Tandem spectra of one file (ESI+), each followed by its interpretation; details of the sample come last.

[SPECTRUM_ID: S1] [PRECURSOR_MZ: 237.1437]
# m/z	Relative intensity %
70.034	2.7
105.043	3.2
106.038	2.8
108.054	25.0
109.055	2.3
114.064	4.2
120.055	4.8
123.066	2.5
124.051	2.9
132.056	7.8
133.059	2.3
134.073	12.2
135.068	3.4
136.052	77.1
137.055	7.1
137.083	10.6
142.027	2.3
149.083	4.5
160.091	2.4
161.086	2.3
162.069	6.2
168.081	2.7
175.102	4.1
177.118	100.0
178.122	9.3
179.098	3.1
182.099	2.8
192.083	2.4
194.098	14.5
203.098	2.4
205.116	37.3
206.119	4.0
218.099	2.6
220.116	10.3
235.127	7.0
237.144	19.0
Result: Neutral losses: NH3 to 220.116, CH4O to 205.116. No formula scored well. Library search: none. RT 0.9 min.

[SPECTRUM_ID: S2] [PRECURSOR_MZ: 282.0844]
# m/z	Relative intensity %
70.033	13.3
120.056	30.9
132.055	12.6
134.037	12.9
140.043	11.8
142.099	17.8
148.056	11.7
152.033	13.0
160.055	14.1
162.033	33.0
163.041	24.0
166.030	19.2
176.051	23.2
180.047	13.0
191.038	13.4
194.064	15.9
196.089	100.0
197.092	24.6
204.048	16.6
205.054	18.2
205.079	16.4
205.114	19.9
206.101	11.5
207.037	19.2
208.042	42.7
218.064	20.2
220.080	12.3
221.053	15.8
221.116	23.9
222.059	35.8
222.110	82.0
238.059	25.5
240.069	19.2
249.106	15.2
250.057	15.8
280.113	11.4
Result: Neutral losses: CH4O to 250.057. Small ions: 132.055 C7H6N3+. No formula scored well. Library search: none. RT 1.4 min.

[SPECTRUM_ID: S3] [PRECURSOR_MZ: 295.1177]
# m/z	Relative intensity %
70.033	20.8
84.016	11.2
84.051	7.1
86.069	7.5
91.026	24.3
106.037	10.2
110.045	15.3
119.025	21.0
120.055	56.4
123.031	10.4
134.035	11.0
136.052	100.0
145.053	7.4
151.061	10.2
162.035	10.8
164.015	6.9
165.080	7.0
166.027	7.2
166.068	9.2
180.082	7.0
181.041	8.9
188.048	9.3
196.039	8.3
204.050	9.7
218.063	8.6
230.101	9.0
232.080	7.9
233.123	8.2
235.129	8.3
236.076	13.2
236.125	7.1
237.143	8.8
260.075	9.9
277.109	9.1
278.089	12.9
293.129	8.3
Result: Small ions: 120.055 C6H6N3+. Tentative formulas, best first: C14H16N4NaO2+, score 0.09. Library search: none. RT 1.7 min.

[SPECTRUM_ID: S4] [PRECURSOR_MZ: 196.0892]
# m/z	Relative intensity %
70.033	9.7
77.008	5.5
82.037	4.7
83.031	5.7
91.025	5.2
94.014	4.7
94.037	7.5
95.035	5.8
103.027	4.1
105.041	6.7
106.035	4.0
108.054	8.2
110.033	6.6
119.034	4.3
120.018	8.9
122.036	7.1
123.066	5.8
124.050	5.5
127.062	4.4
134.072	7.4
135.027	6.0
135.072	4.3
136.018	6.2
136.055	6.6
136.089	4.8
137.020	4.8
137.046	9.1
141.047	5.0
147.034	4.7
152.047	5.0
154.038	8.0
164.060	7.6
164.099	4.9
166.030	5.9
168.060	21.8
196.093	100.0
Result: No formula scored well. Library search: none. RT 1.8 min.

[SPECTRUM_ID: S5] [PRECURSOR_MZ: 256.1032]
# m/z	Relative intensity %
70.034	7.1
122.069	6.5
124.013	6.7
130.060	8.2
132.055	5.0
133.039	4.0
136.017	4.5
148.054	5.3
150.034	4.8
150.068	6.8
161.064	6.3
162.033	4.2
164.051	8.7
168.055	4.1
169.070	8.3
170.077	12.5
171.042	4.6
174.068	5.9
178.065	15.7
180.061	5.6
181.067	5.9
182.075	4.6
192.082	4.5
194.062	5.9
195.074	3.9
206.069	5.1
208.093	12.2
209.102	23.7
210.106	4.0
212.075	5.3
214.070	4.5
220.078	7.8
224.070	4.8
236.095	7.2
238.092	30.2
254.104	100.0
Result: Neutral losses: H2O to 238.092. No formula scored well. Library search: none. RT 1.8 min.

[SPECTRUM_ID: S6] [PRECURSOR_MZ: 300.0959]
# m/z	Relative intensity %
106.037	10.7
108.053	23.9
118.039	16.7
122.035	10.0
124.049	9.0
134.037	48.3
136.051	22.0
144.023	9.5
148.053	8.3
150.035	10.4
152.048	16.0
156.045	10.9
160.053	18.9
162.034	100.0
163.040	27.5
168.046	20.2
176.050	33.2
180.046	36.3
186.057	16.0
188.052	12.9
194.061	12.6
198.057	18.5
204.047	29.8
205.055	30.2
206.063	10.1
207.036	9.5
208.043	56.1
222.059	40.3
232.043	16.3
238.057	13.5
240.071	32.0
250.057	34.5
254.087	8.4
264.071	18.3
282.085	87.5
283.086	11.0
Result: Probably not a sample metabolite as such: calcium adduct ion, CaC15H20N2S+. Estimated probability 0.58. RT 2.0 min.

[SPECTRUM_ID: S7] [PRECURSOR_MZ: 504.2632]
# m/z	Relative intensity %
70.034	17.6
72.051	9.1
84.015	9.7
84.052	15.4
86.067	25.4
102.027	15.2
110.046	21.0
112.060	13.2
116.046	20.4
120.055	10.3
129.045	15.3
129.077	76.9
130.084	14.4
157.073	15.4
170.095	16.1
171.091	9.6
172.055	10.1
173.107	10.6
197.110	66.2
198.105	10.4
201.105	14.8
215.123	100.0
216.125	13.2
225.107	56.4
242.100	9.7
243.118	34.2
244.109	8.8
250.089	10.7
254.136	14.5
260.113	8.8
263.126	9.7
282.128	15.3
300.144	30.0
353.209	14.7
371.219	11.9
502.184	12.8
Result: Small ions: 173.107 C11H13N2+, 171.091 C11H11N2+, 129.045 C8H5N2+, 120.055 C6H6N3+. No formula scored well. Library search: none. RT 2.1 min.

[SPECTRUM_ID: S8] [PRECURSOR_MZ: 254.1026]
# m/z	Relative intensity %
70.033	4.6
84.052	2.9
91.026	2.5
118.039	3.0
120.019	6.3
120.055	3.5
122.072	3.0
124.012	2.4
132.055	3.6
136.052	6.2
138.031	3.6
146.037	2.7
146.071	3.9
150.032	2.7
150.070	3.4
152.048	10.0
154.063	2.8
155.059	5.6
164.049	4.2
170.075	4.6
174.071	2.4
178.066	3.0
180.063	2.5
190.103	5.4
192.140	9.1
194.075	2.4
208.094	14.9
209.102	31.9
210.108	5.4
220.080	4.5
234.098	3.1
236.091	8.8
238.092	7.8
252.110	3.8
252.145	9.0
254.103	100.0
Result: Neutral losses: H2O to 236.091. Small ions: 146.071 C8H8N3+, 132.055 C7H6N3+. No formula scored well. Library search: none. RT 2.1 min.

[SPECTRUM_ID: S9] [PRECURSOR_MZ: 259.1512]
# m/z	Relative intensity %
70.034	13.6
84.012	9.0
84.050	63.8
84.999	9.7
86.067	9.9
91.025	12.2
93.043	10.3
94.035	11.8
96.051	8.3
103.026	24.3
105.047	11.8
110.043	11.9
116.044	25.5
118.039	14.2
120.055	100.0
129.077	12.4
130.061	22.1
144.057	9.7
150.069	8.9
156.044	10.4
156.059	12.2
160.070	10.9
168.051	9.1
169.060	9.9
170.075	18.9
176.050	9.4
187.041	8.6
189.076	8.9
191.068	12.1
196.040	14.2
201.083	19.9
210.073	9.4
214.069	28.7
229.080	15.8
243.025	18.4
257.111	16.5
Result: Small ions: 120.055 C6H6N3+. No formula scored well. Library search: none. RT 2.2 min.

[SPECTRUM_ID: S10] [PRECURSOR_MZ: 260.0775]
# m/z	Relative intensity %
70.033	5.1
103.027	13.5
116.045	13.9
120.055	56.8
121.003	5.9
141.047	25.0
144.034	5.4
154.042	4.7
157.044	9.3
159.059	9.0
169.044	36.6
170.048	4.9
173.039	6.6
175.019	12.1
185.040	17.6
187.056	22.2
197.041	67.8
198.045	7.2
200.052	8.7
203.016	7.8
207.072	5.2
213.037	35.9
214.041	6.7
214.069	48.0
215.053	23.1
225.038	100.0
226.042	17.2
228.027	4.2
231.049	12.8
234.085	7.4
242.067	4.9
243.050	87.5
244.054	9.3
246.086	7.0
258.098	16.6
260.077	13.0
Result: Neutral losses: NH3 to 243.050. Small ions: 120.055 C6H6N3+. No formula scored well. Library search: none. RT 2.4 min.

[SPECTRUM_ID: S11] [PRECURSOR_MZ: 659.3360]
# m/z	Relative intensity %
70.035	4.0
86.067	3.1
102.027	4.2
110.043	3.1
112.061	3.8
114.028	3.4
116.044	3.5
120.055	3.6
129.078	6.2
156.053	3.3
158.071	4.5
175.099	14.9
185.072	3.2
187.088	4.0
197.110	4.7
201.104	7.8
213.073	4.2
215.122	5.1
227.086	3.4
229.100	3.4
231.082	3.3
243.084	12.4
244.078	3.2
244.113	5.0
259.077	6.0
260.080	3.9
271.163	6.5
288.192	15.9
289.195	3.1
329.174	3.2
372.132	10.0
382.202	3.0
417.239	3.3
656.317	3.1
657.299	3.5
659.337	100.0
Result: Small ions: 158.071 C9H8N3+, 120.055 C6H6N3+. No formula scored well. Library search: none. RT 2.4 min.

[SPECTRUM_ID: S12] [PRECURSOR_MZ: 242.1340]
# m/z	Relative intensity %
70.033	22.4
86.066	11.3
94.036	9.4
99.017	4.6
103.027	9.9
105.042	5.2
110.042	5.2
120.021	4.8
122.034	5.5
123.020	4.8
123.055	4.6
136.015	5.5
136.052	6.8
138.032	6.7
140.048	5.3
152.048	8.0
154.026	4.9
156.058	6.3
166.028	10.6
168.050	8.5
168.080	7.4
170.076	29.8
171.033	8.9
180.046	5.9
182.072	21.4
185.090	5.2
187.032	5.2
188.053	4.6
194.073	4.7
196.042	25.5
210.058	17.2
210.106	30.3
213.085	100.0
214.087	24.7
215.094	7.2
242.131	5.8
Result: Neutral losses: CH4O to 210.106. No formula scored well. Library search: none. RT 2.5 min.

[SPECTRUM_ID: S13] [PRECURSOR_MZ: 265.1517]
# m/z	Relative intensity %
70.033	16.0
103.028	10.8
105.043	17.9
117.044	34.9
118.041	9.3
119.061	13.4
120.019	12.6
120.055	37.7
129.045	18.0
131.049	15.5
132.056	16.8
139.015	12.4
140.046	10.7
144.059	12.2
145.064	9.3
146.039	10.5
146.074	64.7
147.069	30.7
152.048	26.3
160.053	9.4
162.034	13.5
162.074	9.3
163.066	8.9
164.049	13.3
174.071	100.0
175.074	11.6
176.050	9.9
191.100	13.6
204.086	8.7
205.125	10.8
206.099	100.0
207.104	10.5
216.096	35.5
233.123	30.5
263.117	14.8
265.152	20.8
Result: No formula scored well. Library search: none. RT 2.6 min.

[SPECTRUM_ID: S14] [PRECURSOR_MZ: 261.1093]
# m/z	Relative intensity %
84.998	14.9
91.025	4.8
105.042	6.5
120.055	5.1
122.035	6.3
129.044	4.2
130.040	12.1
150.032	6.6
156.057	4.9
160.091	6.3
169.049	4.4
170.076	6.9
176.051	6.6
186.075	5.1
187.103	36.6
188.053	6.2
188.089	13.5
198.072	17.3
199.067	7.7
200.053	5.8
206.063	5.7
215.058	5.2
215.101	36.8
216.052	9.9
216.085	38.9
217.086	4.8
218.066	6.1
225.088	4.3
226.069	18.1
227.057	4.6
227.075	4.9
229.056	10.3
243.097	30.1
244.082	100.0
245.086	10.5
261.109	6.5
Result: Best ion formula, uncertain: C10H17N2O6+. RT 2.7 min.

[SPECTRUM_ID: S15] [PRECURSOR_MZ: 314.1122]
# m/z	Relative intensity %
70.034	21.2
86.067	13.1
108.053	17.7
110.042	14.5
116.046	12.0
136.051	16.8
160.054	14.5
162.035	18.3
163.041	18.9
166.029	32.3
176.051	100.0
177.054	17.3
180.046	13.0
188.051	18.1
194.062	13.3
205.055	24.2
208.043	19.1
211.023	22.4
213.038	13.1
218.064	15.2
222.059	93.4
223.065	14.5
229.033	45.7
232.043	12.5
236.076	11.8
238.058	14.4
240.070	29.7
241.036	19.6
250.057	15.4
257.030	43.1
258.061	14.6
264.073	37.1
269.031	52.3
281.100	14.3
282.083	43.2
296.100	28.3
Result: Probably not a sample metabolite as such: calcium adduct ion, CaC16H22N2S+. Estimated probability 0.56. RT 2.7 min.

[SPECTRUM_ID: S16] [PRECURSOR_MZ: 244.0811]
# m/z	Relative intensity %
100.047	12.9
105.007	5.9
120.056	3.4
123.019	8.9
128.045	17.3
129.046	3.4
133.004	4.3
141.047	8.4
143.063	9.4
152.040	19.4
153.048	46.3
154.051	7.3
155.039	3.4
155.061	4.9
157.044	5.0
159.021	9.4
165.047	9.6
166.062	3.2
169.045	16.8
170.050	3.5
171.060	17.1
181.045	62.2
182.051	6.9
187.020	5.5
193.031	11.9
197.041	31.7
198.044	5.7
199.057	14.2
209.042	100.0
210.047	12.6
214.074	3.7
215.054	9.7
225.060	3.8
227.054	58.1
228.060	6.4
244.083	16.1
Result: Neutral losses: NH3 to 227.054. Small ions: 123.019 C5H3N2O2+. No formula scored well. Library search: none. RT 2.7 min.

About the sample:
Species named by the depositors: Several mushrooms species
Mass spectrometer: impact HD
Setting: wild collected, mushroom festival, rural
Extract: methanol
Material: mushroom fruiting body tissue
Data set: Mount Pisgah Mushrooms 2019 Samples
Keywords: Mushrooms, Mount Pisgah
